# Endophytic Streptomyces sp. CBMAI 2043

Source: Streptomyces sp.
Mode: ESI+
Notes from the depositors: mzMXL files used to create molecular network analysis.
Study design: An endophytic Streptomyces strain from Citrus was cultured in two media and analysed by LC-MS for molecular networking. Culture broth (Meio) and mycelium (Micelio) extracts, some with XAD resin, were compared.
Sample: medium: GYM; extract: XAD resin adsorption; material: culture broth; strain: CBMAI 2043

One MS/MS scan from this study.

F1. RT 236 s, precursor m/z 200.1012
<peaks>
69.0324/16%
87.0440/100% (C4H7O2+)
97.9686/16%
111.0558/17% (C5H7N2O+)
116.9759/42%
137.0712/22% (C7H9N2O+)
154.0982/94% (C7H12N3O+)
170.1091/15%
182.0924/18% (C8H12N3O2+)
200.1033/37% (C8H14N3O3+ (precursor))
</peaks>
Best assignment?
C8H14N3O3+; most likely C8H13N3O3 as [M+H]+. No structure assigned.
